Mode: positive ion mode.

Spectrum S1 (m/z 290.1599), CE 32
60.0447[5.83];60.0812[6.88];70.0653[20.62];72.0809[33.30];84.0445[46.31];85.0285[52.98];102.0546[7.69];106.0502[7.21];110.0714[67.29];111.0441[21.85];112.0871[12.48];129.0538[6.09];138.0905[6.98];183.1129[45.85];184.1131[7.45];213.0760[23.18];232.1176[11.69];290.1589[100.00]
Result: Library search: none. Formula: undetermined. Low-mass fragments fit 112.0871 C5H10N3+, 111.0441 C6H7O2+, 110.0714 C5H8N3+, 106.0502 C3H8NO3+, 102.0546 C4H8NO2+, 85.0285 C4H5O2+, 84.0445 C4H6NO+, 72.0809 C4H10N+, 70.0653 C4H8N+, 60.0812 C3H10N+, 60.0447 C2H6NO+. Often a marker: 110.0714 (histidine immonium), 85.0285 (the acylcarnitine marker), 84.0445 (glutamate or glutamine fragment); isomers are possible. The spectrum may be mixed. Observed at 98 s.

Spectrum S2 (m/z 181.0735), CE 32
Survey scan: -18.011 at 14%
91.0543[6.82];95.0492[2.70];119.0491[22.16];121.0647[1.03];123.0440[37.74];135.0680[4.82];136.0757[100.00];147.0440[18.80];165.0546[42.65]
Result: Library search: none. Formula: undetermined. Low-mass fragments fit 136.0757 C8H10NO+, 123.0440 C7H7O2+, 91.0543 C7H7+. Often a marker: 136.0757 (tyrosine immonium); isomers are possible. Observed at 95 s.

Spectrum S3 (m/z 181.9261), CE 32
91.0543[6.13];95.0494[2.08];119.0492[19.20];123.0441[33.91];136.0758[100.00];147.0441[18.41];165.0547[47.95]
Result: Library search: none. Formula: undetermined. The spectrum may be mixed. Observed at 95 s.

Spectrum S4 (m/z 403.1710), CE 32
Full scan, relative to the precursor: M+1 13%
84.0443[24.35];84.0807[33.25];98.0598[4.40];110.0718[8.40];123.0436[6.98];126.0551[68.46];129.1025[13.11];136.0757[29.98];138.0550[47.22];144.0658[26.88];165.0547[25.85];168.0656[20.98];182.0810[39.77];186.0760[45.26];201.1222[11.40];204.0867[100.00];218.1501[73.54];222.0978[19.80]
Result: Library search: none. Formula: undetermined. Low-mass fragments fit 168.0656 C8H10NO3+, 144.0658 C6H10NO3+, 138.0550 C7H8NO2+, 136.0757 C8H10NO+, 129.1025 C6H13N2O+, 126.0551 C6H8NO2+, 84.0807 C5H10N+, 84.0443 C4H6NO+. Often a marker: 136.0757 (tyrosine immonium), 84.0807 (lysine or pipecolate immonium), 84.0443 (glutamate or glutamine fragment); isomers are possible. Observed at 97 s.

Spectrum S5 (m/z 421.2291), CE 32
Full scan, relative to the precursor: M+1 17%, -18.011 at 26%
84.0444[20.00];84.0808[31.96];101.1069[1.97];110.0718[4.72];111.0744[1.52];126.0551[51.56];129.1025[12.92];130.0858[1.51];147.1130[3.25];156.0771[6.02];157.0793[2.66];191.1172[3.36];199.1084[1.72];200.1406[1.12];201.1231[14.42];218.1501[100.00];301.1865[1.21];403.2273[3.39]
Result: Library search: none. Candidate ion formulas, none certain: C17H33N4O8+ (score 0.55, explains 86%). Top candidate: [M+H]+ of C17H32N4O8. If C17H33N4O8+: main product ions: 218.1501 C9H20N3O3+, 201.1231 C9H17N2O3+, 156.0771 C6H10N3O2+, 129.1025 C6H13N2O+, 126.0551 C6H8NO2+, 110.0718 C5H8N3+, 84.0808 C5H10N+, 84.0444 C4H6NO+. Losses from the precursor: C8H13NO5 to 218.1501. Observed at 97 s.

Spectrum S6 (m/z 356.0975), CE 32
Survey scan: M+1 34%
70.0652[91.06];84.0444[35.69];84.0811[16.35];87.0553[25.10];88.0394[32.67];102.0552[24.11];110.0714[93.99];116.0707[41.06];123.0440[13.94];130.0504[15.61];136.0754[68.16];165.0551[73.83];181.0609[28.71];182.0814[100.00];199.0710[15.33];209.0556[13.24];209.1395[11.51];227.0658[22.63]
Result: Best ion formula, uncertain: C15H18NO9+. Estimated probability 0.51. Observed at 96 s.
Assigned peaks: 70.0652: C4H8N+; 84.0444: C4H6NO+; 84.0811: C5H10N+; 88.0394: C3H6NO2+; 102.0552: C4H8NO2+; 116.0707: C5H10NO2+; 123.0440: C7H7O2+; 130.0504: C5H8NO3+; 136.0754: C8H10NO+; 165.0551: C9H9O3+; 182.0814: C9H12NO3+

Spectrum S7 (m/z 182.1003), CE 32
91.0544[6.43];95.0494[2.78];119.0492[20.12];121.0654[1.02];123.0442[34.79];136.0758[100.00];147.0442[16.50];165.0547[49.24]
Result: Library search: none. Formula: undetermined. Low-mass fragments fit 91.0544 C7H7+. The spectrum may be mixed. Observed at 98 s.

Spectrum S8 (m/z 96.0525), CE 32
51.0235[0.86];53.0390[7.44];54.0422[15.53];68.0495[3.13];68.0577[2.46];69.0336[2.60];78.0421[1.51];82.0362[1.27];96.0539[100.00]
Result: Composition C6H7O+; not identified further. What was isolated is the M+1 isotope of that ion. Observed at 95 s.

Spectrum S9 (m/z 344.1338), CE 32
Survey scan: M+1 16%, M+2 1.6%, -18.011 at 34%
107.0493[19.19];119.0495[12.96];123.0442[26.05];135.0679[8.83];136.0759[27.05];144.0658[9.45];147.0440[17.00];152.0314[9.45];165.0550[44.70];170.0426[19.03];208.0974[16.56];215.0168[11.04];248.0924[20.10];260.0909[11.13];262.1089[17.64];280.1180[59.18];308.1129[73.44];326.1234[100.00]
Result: Likely N-Fructosyl tyrosine, O=C(O)C(Cc1ccc(O)cc1)NCC1(O)OC(CO)C(O)C1O or a close isomer (C15H21NO8, [M+H]+). Likely class: Carboxylic acids and derivatives. Estimated probability 0.80. Observed at 99 s.
Chance of each structure for C15H21NO8 [M+H]+: N-(1-deoxy-fructopyranos-1-yl)-tyrosine betaine, O=C(O)C(Cc1ccc(O)cc1)NCC1(O)OCC(O)C(O)C1O: 0.18; N-Fructosyl tyrosine, O=C(O)C(Cc1ccc(O)cc1)NCC1(O)OC(CO)C(O)C1O: 0.17; O=C(O)C(Cc1ccc(O)cc1)NCC(=O)C(O)C(O)C(O)CO: 0.03; none of these: 0.62
Assigned peaks: 107.0493: C7H7O+; 119.0495: C8H7O+; 123.0442: C7H7O2+; 136.0759: C8H10NO+; 144.0658: C6H10NO3+; 147.0440: C9H7O2+; 165.0550: C9H9O3+; 208.0974: C11H14NO3+; 248.0924: C13H14NO4+; 280.1180: C14H18NO5+; 308.1129: C15H18NO6+; 326.1234: C15H20NO7+

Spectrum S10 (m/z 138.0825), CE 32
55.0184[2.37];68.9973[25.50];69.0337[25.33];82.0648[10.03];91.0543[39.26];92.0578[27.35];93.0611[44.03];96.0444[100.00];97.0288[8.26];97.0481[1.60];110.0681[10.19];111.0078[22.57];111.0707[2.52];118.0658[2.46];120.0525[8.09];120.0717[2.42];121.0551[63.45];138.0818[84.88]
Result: Composition C8H10NO+; not identified further. What was isolated is the M+2 isotope of that ion. The spectrum may be mixed. Observed at 95 s.

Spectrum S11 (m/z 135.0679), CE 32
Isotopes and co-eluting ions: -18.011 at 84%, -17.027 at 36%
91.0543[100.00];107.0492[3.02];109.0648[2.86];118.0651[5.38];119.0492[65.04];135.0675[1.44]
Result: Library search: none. Formula: undetermined. Low-mass fragments fit 118.0651 C8H8N+, 91.0543 C7H7+. Often a marker: 91.0543 (benzyl or tropylium); isomers are possible. Observed at 95 s.

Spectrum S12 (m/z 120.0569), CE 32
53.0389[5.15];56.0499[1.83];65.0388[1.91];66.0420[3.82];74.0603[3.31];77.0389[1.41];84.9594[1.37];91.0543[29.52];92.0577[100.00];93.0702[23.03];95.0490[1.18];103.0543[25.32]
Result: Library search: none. Formula: undetermined. Low-mass fragments fit 103.0543 C8H7+, 91.0543 C7H7+, 53.0389 C4H5+. Often a marker: 91.0543 (benzyl or tropylium); isomers are possible. The spectrum may be mixed. Observed at 95 s.

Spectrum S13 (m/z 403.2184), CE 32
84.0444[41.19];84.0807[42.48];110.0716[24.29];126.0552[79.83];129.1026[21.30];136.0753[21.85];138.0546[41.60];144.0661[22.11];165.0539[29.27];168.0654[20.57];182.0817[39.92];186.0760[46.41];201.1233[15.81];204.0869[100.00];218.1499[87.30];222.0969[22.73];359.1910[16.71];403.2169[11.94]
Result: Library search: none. Formula: undetermined. Low-mass fragments fit 168.0654 C8H10NO3+, 144.0661 C6H10NO3+, 129.1026 C6H13N2O+, 126.0552 C6H8NO2+, 110.0716 C5H8N3+, 84.0807 C5H10N+, 84.0444 C4H6NO+. Often a marker: 110.0716 (histidine immonium), 84.0807 (lysine or pipecolate immonium), 84.0444 (glutamate or glutamine fragment); isomers are possible. The spectrum may be mixed. Observed at 99 s.

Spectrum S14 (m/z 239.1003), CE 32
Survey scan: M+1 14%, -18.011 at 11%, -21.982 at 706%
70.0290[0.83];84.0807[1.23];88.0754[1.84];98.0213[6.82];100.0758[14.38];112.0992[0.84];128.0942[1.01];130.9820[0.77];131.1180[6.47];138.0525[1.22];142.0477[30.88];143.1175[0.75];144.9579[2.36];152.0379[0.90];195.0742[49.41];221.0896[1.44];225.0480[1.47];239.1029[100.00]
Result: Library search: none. Candidate ion formulas, none certain: C9H16N2NaO4+ (score 0.45, explains 83%). Low-mass fragments fit 131.1180 C6H15N2O+, 100.0758 C5H10NO+. Observed at 99 s.

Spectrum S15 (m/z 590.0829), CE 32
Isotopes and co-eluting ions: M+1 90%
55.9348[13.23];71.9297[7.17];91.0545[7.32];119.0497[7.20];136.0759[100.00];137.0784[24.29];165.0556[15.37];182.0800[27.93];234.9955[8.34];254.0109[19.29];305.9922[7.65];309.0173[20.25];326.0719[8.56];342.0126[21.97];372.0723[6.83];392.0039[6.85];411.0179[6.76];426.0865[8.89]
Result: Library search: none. Formula: undetermined. Low-mass fragments fit 136.0759 C8H10NO+, 91.0545 C7H7+. Often a marker: 136.0759 (tyrosine immonium); isomers are possible. Observed at 96 s.

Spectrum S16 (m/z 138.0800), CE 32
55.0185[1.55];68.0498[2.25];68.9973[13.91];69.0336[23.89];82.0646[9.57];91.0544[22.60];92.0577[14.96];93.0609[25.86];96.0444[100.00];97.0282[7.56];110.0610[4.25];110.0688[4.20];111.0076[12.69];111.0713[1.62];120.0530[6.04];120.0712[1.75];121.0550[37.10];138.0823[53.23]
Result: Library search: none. Formula: undetermined. Low-mass fragments fit 96.0444 C5H6NO+, 91.0544 C7H7+, 82.0646 C5H8N+, 69.0336 C4H5O+. Often a marker: 91.0544 (benzyl or tropylium); isomers are possible. The spectrum may be mixed. Observed at 96 s.

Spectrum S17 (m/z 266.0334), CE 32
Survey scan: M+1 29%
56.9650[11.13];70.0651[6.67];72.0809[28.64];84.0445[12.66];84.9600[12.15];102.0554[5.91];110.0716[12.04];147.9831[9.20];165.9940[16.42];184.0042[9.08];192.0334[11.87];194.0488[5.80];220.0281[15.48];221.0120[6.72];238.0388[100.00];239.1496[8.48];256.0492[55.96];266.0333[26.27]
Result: Probably not a sample metabolite as such: calcium adduct ion, CaC10H12NO5+. This scan alone may not settle the call. Estimated probability 0.88. Observed at 98 s.

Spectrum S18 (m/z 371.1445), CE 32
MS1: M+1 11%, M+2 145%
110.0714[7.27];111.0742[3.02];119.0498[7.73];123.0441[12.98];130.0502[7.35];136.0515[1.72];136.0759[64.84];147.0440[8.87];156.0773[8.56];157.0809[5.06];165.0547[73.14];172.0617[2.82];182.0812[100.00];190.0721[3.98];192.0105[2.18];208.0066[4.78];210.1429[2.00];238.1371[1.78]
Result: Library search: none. Formula: undetermined. Low-mass fragments fit 156.0773 C6H10N3O2+, 136.0759 C8H10NO+, 130.0502 C5H8NO3+, 123.0441 C7H7O2+, 110.0714 C5H8N3+. Often a marker: 136.0759 (tyrosine immonium); isomers are possible. Observed at 96 s.

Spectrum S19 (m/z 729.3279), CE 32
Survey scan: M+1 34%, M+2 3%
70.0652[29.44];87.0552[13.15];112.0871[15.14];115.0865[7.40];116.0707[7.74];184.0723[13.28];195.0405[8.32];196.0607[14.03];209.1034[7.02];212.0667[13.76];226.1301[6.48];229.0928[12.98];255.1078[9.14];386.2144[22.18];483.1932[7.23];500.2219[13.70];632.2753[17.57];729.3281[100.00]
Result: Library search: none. Formula: undetermined. Low-mass fragments fit 116.0707 C5H10NO2+, 115.0865 C5H11N2O+, 112.0871 C5H10N3+, 87.0552 C3H7N2O+, 70.0652 C4H8N+. Often a marker: 70.0652 (proline immonium); isomers are possible. Observed at 96 s.

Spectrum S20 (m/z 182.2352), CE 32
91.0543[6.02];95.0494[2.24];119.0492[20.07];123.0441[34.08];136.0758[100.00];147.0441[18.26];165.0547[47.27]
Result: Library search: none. Formula: undetermined. The spectrum may be mixed. Observed at 96 s.

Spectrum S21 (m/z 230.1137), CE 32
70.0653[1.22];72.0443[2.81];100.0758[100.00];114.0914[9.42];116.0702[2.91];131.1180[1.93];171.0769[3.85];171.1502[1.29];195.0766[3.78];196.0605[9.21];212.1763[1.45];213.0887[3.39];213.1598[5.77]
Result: [M+H]+ of C9H15N3O4; a weak lead is asparagylproline, NC(=O)CC(N)C(=O)N1CCCC1C(=O)O or something close to it. This scan alone may not settle the call. Estimated probability 0.51. The spectrum may be mixed. Observed at 100 s.
Chance of each structure for C9H15N3O4 [M+H]+: asparagylproline, NC(=O)CC(N)C(=O)N1CCCC1C(=O)O: 0.51; none of these: 0.49
Assigned peaks: 100.0758: C5H10NO+; 114.0914: C6H12NO+

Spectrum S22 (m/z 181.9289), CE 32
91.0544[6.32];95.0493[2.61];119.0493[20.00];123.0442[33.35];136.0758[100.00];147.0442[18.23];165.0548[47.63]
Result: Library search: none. Formula: undetermined. The spectrum may be mixed. Observed at 96 s.

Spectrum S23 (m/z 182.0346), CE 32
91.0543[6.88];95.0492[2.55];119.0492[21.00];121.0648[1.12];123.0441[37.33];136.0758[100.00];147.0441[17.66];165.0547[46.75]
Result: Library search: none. Formula: undetermined. Low-mass fragments fit 91.0543 C7H7+. The spectrum may be mixed. Observed at 94 s.

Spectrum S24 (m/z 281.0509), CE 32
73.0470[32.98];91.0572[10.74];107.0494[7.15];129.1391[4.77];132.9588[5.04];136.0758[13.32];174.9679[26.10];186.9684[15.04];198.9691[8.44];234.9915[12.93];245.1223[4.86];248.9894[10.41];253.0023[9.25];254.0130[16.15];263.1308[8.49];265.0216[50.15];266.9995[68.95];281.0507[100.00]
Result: Likely siloxane background ion. Estimated probability 0.95. Observed at 98 s.

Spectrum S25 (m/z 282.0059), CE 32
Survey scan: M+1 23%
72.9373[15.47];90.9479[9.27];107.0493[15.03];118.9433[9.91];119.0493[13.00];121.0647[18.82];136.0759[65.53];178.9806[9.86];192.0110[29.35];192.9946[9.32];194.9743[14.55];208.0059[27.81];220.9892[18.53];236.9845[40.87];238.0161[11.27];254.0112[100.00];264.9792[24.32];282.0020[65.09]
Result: Probably not a sample metabolite as such: iron adduct ion, FeC10H12NO5+. Estimated probability 0.90. Observed at 96 s.

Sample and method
Sample origin: Homo sapiens
Mass spectrometer: Thermo Q Exactive HF-X Orbitrap
Preparation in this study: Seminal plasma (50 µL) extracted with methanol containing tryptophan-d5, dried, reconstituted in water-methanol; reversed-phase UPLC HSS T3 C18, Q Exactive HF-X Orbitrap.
Material: seminal plasma
Birth outcome: Not-live birth
Clinical group: low semen quality
Sample: seminal quality: LSQ
Study: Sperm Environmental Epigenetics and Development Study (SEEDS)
